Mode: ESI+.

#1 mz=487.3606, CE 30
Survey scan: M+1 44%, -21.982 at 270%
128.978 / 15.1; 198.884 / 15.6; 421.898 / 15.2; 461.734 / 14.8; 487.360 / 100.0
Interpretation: The ion is C25H52NaO7+. Another ion of the same compound would help confirm this. RT 1494 s.

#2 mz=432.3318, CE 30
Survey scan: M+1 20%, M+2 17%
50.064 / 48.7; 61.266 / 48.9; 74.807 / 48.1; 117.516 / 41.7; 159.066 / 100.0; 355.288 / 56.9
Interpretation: The ion is C23H46NO6+. This scan alone may not settle the call. Much of the strong signal is not assigned to this ion. RT 1492 s.

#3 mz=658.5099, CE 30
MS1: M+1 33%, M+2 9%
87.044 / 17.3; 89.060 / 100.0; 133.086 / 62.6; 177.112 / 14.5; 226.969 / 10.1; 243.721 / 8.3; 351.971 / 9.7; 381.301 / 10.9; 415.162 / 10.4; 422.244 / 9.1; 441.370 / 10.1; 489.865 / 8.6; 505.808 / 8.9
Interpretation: C33H72NO11+; most likely C33H68O11 as [M+NH4]+. No structure assigned. Likely class: Organooxygen compounds. This scan alone may not settle the call. Confidence 0.78. RT 1495 s.
Peak assignments: 177.112 C8H17O4+; 133.086 C6H13O3+; 89.060 C4H9O2+; 87.044 C4H7O2+
Chance of each structure for C33H68O11 [M+NH4]+: 0.18 C13-Alcohol-10-ethoxylate, CCCCCCCCCCCCCOCCOCCOCCOCCOCCOCCOCCOCCOCCOCCO; 0.82 none of these

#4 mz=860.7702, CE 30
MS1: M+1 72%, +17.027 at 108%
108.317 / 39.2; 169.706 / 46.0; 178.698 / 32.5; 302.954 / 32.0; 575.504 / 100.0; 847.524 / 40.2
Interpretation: The ion is C54H102NO6+. Much of the strong signal is not assigned to this ion. RT 1494 s.

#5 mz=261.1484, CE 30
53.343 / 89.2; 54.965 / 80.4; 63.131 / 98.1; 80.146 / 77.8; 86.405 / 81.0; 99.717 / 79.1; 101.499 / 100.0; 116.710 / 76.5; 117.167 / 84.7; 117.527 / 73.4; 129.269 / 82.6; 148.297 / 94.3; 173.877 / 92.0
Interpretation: The ion is C16H21O3+. Another ion of the same compound would help confirm this. Much of the strong signal is not assigned to this ion. The spectrum may be mixed. RT 1495 s.

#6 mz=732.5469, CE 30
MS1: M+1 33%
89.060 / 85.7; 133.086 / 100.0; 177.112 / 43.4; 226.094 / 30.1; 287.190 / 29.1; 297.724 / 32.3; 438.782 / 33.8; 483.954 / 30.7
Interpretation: C36H78NO13+; most likely C36H74O13 as [M+NH4]+. No structure assigned. This scan alone may not settle the call. Confidence 0.75. RT 1495 s.
Peak assignments: 177.112 C8H17O4+; 133.086 C6H13O3+; 89.060 C4H9O2+
Chance of each structure for C36H74O13 [M+NH4]+: 0.25 CCCCCCCCCCCCOCCOCCOCCOCCOCCOCCOCCOCCOCCOCCOCCOCCO; 0.04 CCCCCCCOCCOCCOCCOCCOCCOCCOCCOCCOCCOCCOCCOCCOCCCCC; 0.71 none of these

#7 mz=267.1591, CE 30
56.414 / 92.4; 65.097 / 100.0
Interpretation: Tentative composition C15H23O4+. This scan alone may not settle the call. Much of the strong signal is not assigned to this ion. The spectrum may be mixed. RT 1495 s.

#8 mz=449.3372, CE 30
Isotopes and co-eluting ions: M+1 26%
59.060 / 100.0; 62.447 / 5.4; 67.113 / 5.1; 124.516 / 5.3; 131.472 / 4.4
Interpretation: Tentative composition C26H45N2O4+. This scan alone may not settle the call. Confidence 0.87. RT 1492 s.
Peak assignments: 59.060 C2H7N2+

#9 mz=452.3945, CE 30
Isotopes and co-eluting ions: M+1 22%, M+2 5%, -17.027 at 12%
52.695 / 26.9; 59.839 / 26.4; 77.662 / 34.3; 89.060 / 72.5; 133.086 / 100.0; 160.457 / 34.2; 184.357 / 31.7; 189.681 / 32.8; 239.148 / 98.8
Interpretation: Likely CCCCCCCCCCCCCCOCCOCCOCCOCCOCCO or a close isomer (C24H50O6, [M+NH4]+). Confidence 0.74. RT 1493 s.
Peak assignments: 239.148 C10H23O6+
Chance of each structure for C24H50O6 [M+NH4]+: 0.74 CCCCCCCCCCCCCCOCCOCCOCCOCCOCCO; 0.26 none of these

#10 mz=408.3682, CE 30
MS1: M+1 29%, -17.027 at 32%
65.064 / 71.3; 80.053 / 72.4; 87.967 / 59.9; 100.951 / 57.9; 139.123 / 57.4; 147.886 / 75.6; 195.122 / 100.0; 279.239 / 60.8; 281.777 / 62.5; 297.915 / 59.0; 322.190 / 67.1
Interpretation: Tentative composition C22H50NO5+. This scan alone may not settle the call. Much of the strong signal is not assigned to this ion. RT 1495 s.

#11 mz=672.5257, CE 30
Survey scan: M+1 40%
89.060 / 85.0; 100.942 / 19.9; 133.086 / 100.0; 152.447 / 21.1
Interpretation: [M+NH4]+ of C34H70O11; a weak lead is CCCCCCCCCCCCCCOCCOCCOCCOCCOCCOCCOCCOCCOCCOCCO or something close to it. Likely class: Organooxygen compounds. Confidence 0.52. RT 1493 s.
Peak assignments: 133.086 C6H13O3+; 89.060 C4H9O2+
Chance of each structure for C34H70O11 [M+NH4]+: 0.32 CCCCCCCCCCCCCCOCCOCCOCCOCCOCCOCCOCCOCCOCCOCCO; 0.03 CCCCCCCCCCCCOCCOCCOCCOCCOCCOCCOCCOCCOCCOCCOCC; 0.65 none of these

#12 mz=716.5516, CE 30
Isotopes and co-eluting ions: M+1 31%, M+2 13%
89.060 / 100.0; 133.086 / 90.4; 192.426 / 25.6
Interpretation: Tentative composition C36H78NO12+. Confidence 0.59. RT 1491 s.
Peak assignments: 133.086 C6H13O3+; 89.060 C4H9O2+
Chance of each structure for C36H74O12 [M+NH4]+: 0.30 CCCCCCCCCCCCCCOCCOCCOCCOCCOCCOCCOCCOCCOCCOCCOCCO; 0.70 none of these

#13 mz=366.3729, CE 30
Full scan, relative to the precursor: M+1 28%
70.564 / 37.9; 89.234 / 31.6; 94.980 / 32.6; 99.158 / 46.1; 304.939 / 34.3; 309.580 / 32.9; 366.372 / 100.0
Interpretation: Tentative composition C24H48NO+. This scan alone may not settle the call. Much of the strong signal is not assigned to this ion. RT 1491 s.

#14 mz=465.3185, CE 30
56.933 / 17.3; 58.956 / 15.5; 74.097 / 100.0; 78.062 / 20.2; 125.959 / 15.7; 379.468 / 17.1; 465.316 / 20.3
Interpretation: The ion is C25H46NaO6+. Another ion of the same compound would help confirm this. Much of the strong signal is not assigned to this ion. The spectrum may be mixed. RT 1495 s.

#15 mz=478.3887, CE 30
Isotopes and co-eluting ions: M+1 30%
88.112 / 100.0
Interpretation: The ion is C29H52NO4+. Likely class: Steroids and steroid derivatives. This scan alone may not settle the call. Confidence 0.92. RT 1492 s.
Peak assignments: 88.112 C5H14N+

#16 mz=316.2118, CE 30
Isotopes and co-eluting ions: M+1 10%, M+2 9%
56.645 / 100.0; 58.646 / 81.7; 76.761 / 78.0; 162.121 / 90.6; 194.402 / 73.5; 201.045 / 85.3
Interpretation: Tentative composition C16H30NO5+. This scan alone may not settle the call. Much of the strong signal is not assigned to this ion. RT 1492 s.

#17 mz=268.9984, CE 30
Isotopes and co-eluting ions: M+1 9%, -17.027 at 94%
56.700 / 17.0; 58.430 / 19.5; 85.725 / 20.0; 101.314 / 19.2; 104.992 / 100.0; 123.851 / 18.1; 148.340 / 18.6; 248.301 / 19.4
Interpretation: Reads as salt cluster ion (C6H9O6Na4+). This scan alone may not settle the call. Confidence 0.95. RT 1493 s.

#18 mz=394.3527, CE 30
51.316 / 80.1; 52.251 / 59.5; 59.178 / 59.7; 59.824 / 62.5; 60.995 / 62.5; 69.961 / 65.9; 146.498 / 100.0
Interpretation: Tentative composition C21H48NO5+. This scan alone may not settle the call. Much of the strong signal is not assigned to this ion. The spectrum may be mixed. RT 1491 s.

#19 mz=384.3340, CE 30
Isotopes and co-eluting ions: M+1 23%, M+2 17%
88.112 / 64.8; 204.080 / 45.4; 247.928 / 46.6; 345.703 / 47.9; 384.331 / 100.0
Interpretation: The ion is C27H43O+. The selected precursor is its M+1 isotope peak. RT 1491 s.

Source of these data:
Source: Caenorhabditis elegans
Mass spectrometer: Thermo Orbitrap ID-X Tribrid
Genotype: wild type
Medium: NGM plates with OP50, 51 mM NaCl
Method: positive mode lipidomics, C18
Material: whole worms (day 1 adults)
Time: day 1 adult
Sample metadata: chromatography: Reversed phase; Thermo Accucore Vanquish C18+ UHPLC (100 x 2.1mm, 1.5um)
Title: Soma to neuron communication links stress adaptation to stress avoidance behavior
